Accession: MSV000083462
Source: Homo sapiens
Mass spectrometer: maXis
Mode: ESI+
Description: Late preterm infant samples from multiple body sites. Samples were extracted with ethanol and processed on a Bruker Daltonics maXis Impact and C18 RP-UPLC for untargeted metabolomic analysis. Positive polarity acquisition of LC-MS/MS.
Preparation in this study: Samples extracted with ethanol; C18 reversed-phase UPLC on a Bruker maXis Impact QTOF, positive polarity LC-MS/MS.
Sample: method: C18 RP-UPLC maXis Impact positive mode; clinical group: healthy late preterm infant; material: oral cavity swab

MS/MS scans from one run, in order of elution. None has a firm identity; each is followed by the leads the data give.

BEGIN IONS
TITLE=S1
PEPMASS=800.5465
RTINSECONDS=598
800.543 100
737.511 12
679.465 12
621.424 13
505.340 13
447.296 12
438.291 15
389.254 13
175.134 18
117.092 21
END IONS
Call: Unassigned.

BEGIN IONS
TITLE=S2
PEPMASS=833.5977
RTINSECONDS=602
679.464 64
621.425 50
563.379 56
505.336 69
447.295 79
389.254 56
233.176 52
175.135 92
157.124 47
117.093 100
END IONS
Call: No annotation.

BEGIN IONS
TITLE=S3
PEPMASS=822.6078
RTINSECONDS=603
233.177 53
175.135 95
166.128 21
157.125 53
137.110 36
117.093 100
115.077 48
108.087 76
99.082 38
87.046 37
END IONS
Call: Fragments with one fitting formula: 157.125 C9H17O2+, 137.110 C8H13N2+, 87.046 C4H7O2+.

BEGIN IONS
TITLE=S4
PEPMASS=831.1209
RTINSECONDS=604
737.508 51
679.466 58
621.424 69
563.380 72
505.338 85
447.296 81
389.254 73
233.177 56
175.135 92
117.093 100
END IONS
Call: Not annotated.

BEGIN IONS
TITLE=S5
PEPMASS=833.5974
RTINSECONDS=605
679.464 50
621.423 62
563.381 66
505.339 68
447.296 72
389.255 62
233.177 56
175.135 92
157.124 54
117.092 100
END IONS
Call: No annotation.

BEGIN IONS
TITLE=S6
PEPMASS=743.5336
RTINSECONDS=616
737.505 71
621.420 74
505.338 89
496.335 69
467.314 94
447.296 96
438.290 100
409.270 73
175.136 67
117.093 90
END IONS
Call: Unknown.

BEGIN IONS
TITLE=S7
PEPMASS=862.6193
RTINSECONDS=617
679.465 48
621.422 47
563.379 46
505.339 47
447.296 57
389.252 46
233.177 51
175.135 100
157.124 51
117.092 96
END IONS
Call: No confident match or formula.

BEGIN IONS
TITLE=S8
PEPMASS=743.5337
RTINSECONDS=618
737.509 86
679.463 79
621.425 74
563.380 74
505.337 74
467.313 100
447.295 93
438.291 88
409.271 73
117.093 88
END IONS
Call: Unknown.

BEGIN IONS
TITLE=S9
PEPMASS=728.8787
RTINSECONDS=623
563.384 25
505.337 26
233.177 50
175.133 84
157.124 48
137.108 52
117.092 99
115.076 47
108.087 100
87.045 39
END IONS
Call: Fragments with one fitting formula: 87.045 C4H7O2+.

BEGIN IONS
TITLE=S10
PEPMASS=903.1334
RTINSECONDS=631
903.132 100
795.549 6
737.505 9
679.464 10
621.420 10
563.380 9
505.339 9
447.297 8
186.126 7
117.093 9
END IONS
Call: Not annotated.

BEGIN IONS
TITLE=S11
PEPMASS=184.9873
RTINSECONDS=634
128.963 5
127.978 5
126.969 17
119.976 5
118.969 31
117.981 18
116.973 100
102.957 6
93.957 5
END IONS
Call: Reads as inorganic or metal-containing ion.

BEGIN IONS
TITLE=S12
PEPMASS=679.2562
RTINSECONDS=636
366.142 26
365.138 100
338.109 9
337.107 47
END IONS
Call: Candidate ion formulas, none certain: C40H39O10+ 0.14.

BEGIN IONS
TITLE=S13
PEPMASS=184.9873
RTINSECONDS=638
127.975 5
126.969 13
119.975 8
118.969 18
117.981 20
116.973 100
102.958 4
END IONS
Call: Reads as inorganic or metal-containing ion.

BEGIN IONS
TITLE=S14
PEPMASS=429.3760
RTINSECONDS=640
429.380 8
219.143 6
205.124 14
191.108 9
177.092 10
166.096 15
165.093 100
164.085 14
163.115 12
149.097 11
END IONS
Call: Likely formula C29H48O2 ([M+H]+, ion C29H49O2+). Likely class: Prenol lipids.
Annotated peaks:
m/z 149.097 C10H13O+
m/z 163.115 C11H15O+
m/z 165.093 C10H13O2+
m/z 177.092 C11H13O2+
m/z 191.108 C12H15O2+
m/z 205.124 C13H17O2+
m/z 429.380 C29H49O2+ precursor
Structure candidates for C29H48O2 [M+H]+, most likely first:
C=C(C)CCCC(C)CCCC(C)CCCC1(C)CCc2c(C)c(O)c(C)c(C)c2O1: 0.30
C=C(C)C(CCC(C)CCCC(C)C)CCC1(C)CCc2c(C)c(O)c(C)c(C)c2O1: 0.03
none of these: 0.67

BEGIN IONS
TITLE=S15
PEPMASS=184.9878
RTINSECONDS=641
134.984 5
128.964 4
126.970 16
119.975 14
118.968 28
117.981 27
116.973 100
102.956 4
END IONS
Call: Reads as inorganic or metal-containing ion.
